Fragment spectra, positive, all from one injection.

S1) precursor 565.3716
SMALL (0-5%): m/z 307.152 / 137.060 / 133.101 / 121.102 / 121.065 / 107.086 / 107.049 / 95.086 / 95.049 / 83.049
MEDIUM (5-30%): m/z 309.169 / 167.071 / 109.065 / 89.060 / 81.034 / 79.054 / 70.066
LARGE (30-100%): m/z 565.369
Small ions: 167.071 C9H11O3+, 121.102 C9H13+, 121.065 C8H9O+, 109.065 C7H9O+, 107.086 C8H11+, 107.049 C7H7O+, 95.086 C7H11+, 95.049 C6H7O+, 89.060 C4H9O2+, 83.049 C5H7O+, 81.034 C5H5O+, 79.054 C6H7+, 70.066 C4H8N+. No formula scored well. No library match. tR 217 s.

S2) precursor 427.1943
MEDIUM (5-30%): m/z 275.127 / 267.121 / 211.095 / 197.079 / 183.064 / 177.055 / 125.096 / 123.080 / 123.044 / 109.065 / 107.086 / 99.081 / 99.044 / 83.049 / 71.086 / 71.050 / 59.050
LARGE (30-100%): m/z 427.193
Ion formula probably C19H32NaO9+. tR 215 s.
Peak formulas, by exact mass: 59.050 C3H7O+ | 71.050 C4H7O+ | 71.086 C5H11+ | 83.049 C5H7O+ | 99.044 C5H7O2+ | 99.081 C6H11O+ | 107.086 C8H11+ | 109.065 C7H9O+ | 123.044 C7H7O2+ | 123.080 C8H11O+ | 125.096 C8H13O+ | 177.055 C10H9O3+ | 183.064 C7H12NaO4+ | 197.079 C8H14NaO4+ | 211.095 C9H16NaO4+ | 267.121 C12H20NaO5+ (C7H12O4 lost) | 275.127 C16H19O4+ (C3H13NaO5 lost) | 427.193 precursor

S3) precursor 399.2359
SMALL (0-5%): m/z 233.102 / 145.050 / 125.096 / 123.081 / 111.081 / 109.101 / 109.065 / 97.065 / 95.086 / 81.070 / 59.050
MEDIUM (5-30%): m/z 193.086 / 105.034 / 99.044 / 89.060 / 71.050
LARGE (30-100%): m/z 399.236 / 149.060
Ion C19H36NaO7+, likely [M+Na]+ of C19H36O7; structure open. A better scan would help confirm this. Estimated probability 0.81. tR 223 s.
Peak formulas, by exact mass: 71.050 C4H7O+ | 89.060 C4H9O2+ | 99.044 C5H7O2+ | 105.034 C7H5O+ | 123.081 C8H11O+ | 125.096 C8H13O+ | 145.050 C6H9O4+ | 149.060 C9H9O2+ | 193.086 C11H13O3+ | 233.102 C10H17O6+ (C9H19NaO lost) | 399.236 precursor

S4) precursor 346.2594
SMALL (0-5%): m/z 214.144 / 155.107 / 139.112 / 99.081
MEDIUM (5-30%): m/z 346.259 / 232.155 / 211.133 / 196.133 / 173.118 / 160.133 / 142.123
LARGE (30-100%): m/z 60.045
Ion formula probably C18H36NO5+. A better scan would help confirm this. Estimated probability 0.72. tR 202 s.
Peak formulas, by exact mass: 99.081 C6H11O+ | 155.107 C9H15O2+ (C9H21NO3 lost) | 160.133 C8H18NO2+ (C10H18O3 lost) | 173.118 C9H17O3+ (C9H19NO2 lost) | 232.155 C11H22NO4+ (C7H14O lost) | 346.259 precursor

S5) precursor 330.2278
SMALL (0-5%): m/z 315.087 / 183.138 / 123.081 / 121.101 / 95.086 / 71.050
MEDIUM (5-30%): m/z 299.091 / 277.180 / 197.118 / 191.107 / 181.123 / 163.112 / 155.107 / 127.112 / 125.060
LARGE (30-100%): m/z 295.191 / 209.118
Ion C17H32NO5+, likely [M+NH4]+ of C17H28O5; structure open. Some main peaks are unassigned, so the spectrum may be mixed. tR 214 s.

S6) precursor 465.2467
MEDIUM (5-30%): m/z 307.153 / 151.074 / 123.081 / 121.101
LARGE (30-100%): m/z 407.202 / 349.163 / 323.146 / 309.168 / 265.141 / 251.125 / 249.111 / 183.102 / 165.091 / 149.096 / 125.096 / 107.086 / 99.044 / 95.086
Small ions: 149.096 C10H13O+, 125.096 C8H13O+, 123.081 C8H11O+, 121.101 C9H13+, 107.086 C8H11+, 99.044 C5H7O2+, 95.086 C7H11+. No formula scored well. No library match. tR 210 s.

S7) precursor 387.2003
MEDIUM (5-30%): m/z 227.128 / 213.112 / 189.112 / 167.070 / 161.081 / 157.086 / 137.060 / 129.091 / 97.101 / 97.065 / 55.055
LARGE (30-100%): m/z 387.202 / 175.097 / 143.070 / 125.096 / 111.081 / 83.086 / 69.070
Ion formula probably C19H31O8+. Estimated probability 0.88. tR 216 s.
Peak formulas, by exact mass: 55.055 C4H7+ | 69.070 C5H9+ | 83.086 C6H11+ | 97.065 C6H9O+ | 97.101 C7H13+ | 111.081 C7H11O+ | 125.096 C8H13O+ | 129.091 C7H13O2+ | 137.060 C8H9O2+ | 143.070 C7H11O3+ | 157.086 C8H13O3+ | 161.081 C7H13O4+ | 167.070 C9H11O3+ | 175.097 C8H15O4+ | 189.112 C9H17O4+ (C10H14O4 lost) | 213.112 C11H17O4+ (C8H14O4 lost) | 227.128 C12H19O4+ (C7H12O4 lost) | 387.202 precursor

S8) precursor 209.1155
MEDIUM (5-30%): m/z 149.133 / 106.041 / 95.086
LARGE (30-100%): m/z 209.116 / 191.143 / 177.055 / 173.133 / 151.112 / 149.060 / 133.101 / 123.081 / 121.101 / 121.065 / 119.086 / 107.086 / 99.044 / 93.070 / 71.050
Ion formula probably C10H18NaO3+. This spectrum alone may not be enough to confirm it. Estimated probability 0.74. tR 203 s.
Peak formulas, by exact mass: 71.050 C4H7O+ (C6H11NaO2 lost) | 93.070 C7H9+ (C3H9NaO3 lost) | 95.086 C7H11+ (C3H7NaO3 lost) | 99.044 C5H7O2+ (C5H11NaO lost) | 107.086 C8H11+ (C2H7NaO3 lost) | 119.086 C9H11+ (CH7NaO3 lost) | 121.065 C8H9O+ (C2H9NaO2 lost) | 121.101 C9H13+ (CH5NaO3 lost) | 123.081 C8H11O+ (C2H7NaO2 lost) | 133.101 C10H13+ (H5NaO3 lost) | 151.112 C10H15O+ (H3NaO2 lost) | 209.116 precursor

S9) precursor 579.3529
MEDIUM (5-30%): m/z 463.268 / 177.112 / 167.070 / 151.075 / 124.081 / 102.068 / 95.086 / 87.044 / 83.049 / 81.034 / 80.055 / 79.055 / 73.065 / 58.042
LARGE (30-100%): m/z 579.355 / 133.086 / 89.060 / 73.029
Candidate ion formulas, none certain: C32H51O9+ (82% of fragment height). Under C32H51O9+: peaks explained: 167.070 C9H11O3+, 151.075 C9H11O2+, 95.086 C7H11+, 87.044 C4H7O2+, 83.049 C5H7O+, 81.034 C5H5O+, 79.055 C6H7+, 73.065 C4H9O+, 73.029 C3H5O2+. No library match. tR 214 s.

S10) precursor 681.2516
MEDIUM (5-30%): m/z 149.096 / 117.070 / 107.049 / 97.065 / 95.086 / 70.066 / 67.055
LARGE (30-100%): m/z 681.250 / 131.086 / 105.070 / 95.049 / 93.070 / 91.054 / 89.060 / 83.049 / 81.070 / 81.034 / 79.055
Small ions: 149.096 C10H13O+, 131.086 C10H11+, 117.070 C9H9+, 107.049 C7H7O+, 105.070 C8H9+, 97.065 C6H9O+, 95.086 C7H11+, 95.049 C6H7O+, 93.070 C7H9+, 91.054 C7H7+, 89.060 C4H9O2+, 83.049 C5H7O+, 81.070 C6H9+, 81.034 C5H5O+, 79.055 C6H7+, 70.066 C4H8N+, 67.055 C5H7+. Candidate ion formulas, none certain: C31H41N2O15+ (100% of fragment height). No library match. tR 205 s.

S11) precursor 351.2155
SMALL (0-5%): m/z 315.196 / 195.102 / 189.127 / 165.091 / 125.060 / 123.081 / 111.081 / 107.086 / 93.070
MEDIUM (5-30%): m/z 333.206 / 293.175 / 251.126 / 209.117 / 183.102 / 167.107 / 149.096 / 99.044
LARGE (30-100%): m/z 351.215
Neutral losses: H2O to 333.206. Candidate ion formulas, none certain: C20H31O5+ (94% of fragment height). Under C20H31O5+: main product ions: 333.206 C20H29O4+, 315.196 C20H27O3+, 293.175 C17H25O4+, 209.117 C12H17O3+, 195.102 C11H15O3+, 189.127 C13H17O+, 183.102 C10H15O3+, 167.107 C10H15O2+, 165.091 C10H13O2+, 149.096 C10H13O+, 125.060 C7H9O2+, 123.081 C8H11O+, 111.081 C7H11O+, 107.086 C8H11+, 99.044 C5H7O2+, 93.070 C7H9+. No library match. tR 217 s.

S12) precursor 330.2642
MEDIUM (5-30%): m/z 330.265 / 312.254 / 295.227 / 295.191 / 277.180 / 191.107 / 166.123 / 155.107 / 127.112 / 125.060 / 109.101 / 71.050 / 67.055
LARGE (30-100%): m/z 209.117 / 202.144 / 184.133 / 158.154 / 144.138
Ion formula probably C18H36NO4+. Estimated probability 0.88. tR 221 s.
Peak formulas, by exact mass: 67.055 C5H7+ | 71.050 C4H7O+ | 109.101 C8H13+ | 125.060 C7H9O2+ | 127.112 C8H15O+ | 144.138 C8H18NO+ (C10H18O3 lost) | 155.107 C9H15O2+ (C9H21NO2 lost) | 158.154 C9H20NO+ (C9H16O3 lost) | 166.123 C10H16NO+ (C8H20O3 lost) | 184.133 C10H18NO2+ (C8H18O2 lost) | 202.144 C10H20NO3+ (C8H16O lost) | 295.227 C18H31O3+ (H2O + NH3 lost) | 312.254 C18H34NO3+ (H2O lost) | 330.265 precursor

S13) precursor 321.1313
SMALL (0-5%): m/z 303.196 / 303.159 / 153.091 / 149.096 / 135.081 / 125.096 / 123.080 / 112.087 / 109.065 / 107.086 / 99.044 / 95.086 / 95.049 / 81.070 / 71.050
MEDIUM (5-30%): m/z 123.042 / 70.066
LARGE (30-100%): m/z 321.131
Small ions: 149.096 C10H13O+, 135.081 C9H11O+, 125.096 C8H13O+, 123.080 C8H11O+, 112.087 C5H10N3+, 109.065 C7H9O+, 107.086 C8H11+, 99.044 C5H7O2+, 95.086 C7H11+, 95.049 C6H7O+, 81.070 C6H9+, 71.050 C4H7O+, 70.066 C4H8N+. No formula scored well. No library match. tR 202 s.

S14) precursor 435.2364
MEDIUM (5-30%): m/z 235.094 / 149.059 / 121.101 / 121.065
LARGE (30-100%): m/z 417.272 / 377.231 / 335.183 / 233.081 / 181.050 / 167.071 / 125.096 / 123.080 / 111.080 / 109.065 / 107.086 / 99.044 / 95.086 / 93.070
Candidate ion formulas, none certain: C24H35O7+ (86% of fragment height). Top candidate: [M+H]+ of C24H34O7. Under C24H35O7+: main product ions: 377.231 C22H33O5+, 233.081 C13H13O4+, 181.050 C9H9O4+, 167.071 C9H11O3+, 149.059 C9H9O2+, 125.096 C8H13O+, 123.080 C8H11O+, 121.101 C9H13+, 121.065 C8H9O+, 111.080 C7H11O+, 109.065 C7H9O+, 107.086 C8H11+, 99.044 C5H7O2+, 95.086 C7H11+, 93.070 C7H9+. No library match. tR 214 s.

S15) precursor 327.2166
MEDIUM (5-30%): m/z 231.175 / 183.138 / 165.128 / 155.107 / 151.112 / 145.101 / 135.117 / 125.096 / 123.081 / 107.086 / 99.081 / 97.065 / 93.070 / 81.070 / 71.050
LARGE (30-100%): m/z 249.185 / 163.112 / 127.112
Ion C18H31O5+, likely [M+H]+ of C18H30O5; structure open. Estimated probability 0.86. tR 218 s.
Peak formulas, by exact mass: 71.050 C4H7O+ | 81.070 C6H9+ | 93.070 C7H9+ | 97.065 C6H9O+ | 99.081 C6H11O+ | 107.086 C8H11+ | 123.081 C8H11O+ | 125.096 C8H13O+ | 127.112 C8H15O+ | 135.117 C10H15+ (C8H16O5 lost) | 145.101 C11H13+ (C7H18O5 lost) | 151.112 C10H15O+ (C8H16O4 lost) | 155.107 C9H15O2+ (C9H16O3 lost) | 163.112 C11H15O+ (C7H16O4 lost) | 165.128 C11H17O+ (C7H14O4 lost) | 183.138 C11H19O2+ (C7H12O3 lost) | 231.175 C16H23O+ (C2H8O4 lost) | 249.185 C16H25O2+ (C2H6O3 lost)

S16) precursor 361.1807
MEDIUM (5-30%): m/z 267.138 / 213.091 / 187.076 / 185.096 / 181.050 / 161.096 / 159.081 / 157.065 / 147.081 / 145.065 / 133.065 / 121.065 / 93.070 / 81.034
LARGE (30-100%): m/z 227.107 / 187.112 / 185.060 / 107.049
Candidate ion formulas, none certain: C24H25O3+ (96% of fragment height). Under C24H25O3+: fragments: 267.138 C18H19O2+, 227.107 C15H15O2+, 213.091 C14H13O2+, 187.112 C13H15O+, 187.076 C12H11O2+, 185.096 C13H13O+, 185.060 C12H9O2+, 161.096 C11H13O+, 159.081 C11H11O+, 157.065 C11H9O+, 147.081 C10H11O+, 145.065 C10H9O+, 133.065 C9H9O+, 121.065 C8H9O+, 107.049 C7H7O+, 93.070 C7H9+, 81.034 C5H5O+. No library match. tR 204 s.

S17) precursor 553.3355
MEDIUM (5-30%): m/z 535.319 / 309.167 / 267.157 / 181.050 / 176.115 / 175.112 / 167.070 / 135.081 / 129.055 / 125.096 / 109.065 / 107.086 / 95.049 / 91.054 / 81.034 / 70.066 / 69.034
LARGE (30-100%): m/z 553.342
Small ions: 135.081 C9H11O+, 129.055 C6H9O3+, 125.096 C8H13O+, 109.065 C7H9O+, 107.086 C8H11+, 95.049 C6H7O+, 91.054 C7H7+, 81.034 C5H5O+, 70.066 C4H8N+, 69.034 C4H5O+. No formula scored well. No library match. tR 203 s.

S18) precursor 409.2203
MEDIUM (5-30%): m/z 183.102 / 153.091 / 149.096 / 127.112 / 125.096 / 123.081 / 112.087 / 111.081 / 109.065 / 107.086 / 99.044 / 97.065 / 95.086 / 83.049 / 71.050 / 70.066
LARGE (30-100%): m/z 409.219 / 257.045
Small ions: 149.096 C10H13O+, 127.112 C8H15O+, 125.096 C8H13O+, 123.081 C8H11O+, 112.087 C5H10N3+, 111.081 C7H11O+, 109.065 C7H9O+, 107.086 C8H11+, 99.044 C5H7O2+, 97.065 C6H9O+, 95.086 C7H11+, 83.049 C5H7O+, 71.050 C4H7O+, 70.066 C4H8N+. No formula scored well. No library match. tR 221 s.

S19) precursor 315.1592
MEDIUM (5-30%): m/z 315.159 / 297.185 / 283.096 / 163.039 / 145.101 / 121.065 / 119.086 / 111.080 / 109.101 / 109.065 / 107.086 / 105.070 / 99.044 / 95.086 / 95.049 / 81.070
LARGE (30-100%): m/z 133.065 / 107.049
[M+H]+ of C19H22O4; best candidate, uncertain: Platyphyllonol, O=C(CCc1ccc(O)cc1)CC(O)CCc1ccc(O)cc1. Estimated probability 0.50. tR 209 s.
Peak formulas, by exact mass: 81.070 C6H9+ | 95.049 C6H7O+ | 95.086 C7H11+ | 99.044 C5H7O2+ | 105.070 C8H9+ | 107.049 C7H7O+ | 107.086 C8H11+ | 109.065 C7H9O+ | 109.101 C8H13+ | 111.080 C7H11O+ | 119.086 C9H11+ (C10H12O4 lost) | 121.065 C8H9O+ (C11H14O3 lost) | 133.065 C9H9O+ (C10H14O3 lost) | 145.101 C11H13+ (C8H10O4 lost) | 163.039 C9H7O3+ (C10H16O lost) | 315.159 precursor
Possible structures for C19H22O4 [M+H]+ (probability): 0.50 Platyphyllonol, O=C(CCc1ccc(O)cc1)CC(O)CCc1ccc(O)cc1 | 0.50 other

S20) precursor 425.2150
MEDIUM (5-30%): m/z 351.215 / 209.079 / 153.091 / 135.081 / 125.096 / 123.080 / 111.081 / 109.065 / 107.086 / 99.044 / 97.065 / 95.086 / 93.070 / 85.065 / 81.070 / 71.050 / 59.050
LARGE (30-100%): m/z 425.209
Neutral losses: C2H2O3 to 351.215. Small ions: 135.081 C9H11O+, 125.096 C8H13O+, 123.080 C8H11O+, 111.081 C7H11O+, 109.065 C7H9O+, 107.086 C8H11+, 99.044 C5H7O2+, 97.065 C6H9O+, 95.086 C7H11+, 93.070 C7H9+, 85.065 C5H9O+, 81.070 C6H9+, 71.050 C4H7O+, 59.050 C3H7O+. No formula scored well. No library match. tR 219 s.

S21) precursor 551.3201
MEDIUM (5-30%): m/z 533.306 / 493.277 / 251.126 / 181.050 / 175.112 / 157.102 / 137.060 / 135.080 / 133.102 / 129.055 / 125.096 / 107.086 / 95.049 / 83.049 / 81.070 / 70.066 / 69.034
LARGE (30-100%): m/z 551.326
Small ions: 157.102 C12H13+, 137.060 C8H9O2+, 135.080 C9H11O+, 133.102 C10H13+, 129.055 C6H9O3+, 125.096 C8H13O+, 107.086 C8H11+, 95.049 C6H7O+, 83.049 C5H7O+, 81.070 C6H9+, 70.066 C4H8N+, 69.034 C4H5O+. No formula scored well. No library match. tR 204 s.

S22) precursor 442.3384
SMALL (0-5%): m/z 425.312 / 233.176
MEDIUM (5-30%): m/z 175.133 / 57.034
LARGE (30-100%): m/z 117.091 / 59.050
Likely PPG (7), CC(O)COC(C)COC(C)COC(C)COC(C)COC(C)COC(C)CO (C21H44O8, [M+NH4]+). Estimated probability 0.86. tR 222 s.
Peak formulas, by exact mass: 57.034 C3H5O+ | 59.050 C3H7O+ | 117.091 C6H13O2+ | 175.133 C9H19O3+
Possible structures for C21H44O8 [M+NH4]+ (probability): 0.86 PPG (7), CC(O)COC(C)COC(C)COC(C)COC(C)COC(C)COC(C)CO | 0.03 CC(O)COCC(C)OCC(C)OCC(C)OCC(C)OCC(C)OCC(C)O | 0.11 other

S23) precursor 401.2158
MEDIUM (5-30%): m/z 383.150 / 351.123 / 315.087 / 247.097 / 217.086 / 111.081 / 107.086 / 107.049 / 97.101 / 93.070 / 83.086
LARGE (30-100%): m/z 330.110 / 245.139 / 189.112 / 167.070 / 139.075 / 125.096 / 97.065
Small ions: 125.096 C8H13O+, 111.081 C7H11O+, 107.086 C8H11+, 107.049 C7H7O+, 97.101 C7H13+, 97.065 C6H9O+, 93.070 C7H9+, 83.086 C6H11+. No formula scored well. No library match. tR 204 s.

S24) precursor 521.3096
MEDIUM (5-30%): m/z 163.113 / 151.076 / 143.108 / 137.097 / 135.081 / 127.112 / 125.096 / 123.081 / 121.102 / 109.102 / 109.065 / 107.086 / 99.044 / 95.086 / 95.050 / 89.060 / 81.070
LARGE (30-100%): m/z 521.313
Ion formula probably C29H45O8+. This spectrum alone may not be enough to confirm it. Estimated probability 0.59. tR 222 s.
Peak formulas, by exact mass: 81.070 C6H9+ | 95.050 C6H7O+ | 95.086 C7H11+ | 99.044 C5H7O2+ | 107.086 C8H11+ | 109.065 C7H9O+ | 109.102 C8H13+ | 121.102 C9H13+ | 123.081 C8H11O+ | 125.096 C8H13O+ | 127.112 C8H15O+ | 135.081 C9H11O+ | 137.097 C9H13O+ | 143.108 C8H15O2+ | 151.076 C9H11O2+ | 163.113 C11H15O+ | 521.313 precursor

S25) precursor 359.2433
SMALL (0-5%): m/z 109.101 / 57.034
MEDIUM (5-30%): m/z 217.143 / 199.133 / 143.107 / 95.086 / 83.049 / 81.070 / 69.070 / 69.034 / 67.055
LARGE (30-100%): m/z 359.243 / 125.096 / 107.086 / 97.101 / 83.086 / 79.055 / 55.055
Candidate ion formulas, none certain: C19H35O6+ (100% of fragment height). Top candidate: [M+H]+ of C19H34O6. Under C19H35O6+: fragments: 217.143 C11H21O4+, 199.133 C11H19O3+, 143.107 C8H15O2+, 125.096 C8H13O+, 109.101 C8H13+, 107.086 C8H11+, 97.101 C7H13+, 95.086 C7H11+, 83.086 C6H11+, 83.049 C5H7O+, 81.070 C6H9+, 79.055 C6H7+, 69.070 C5H9+, 69.034 C4H5O+, 67.055 C5H7+, 57.034 C3H5O+, 55.055 C4H7+. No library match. tR 221 s.

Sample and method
Source: Homo sapiens
Acquired on: Q Exactive
Preparation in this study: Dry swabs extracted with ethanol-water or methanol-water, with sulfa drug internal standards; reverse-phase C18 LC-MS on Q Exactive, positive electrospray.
Material: saliva swab
Method: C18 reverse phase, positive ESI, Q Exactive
Time: day 25
Clinical group: Staphylococcus aureus device infection
Extract: methanol-water (4:1)
Treatment: bacteriophage therapy with antibiotics
Title: Bacteriophage
Keywords: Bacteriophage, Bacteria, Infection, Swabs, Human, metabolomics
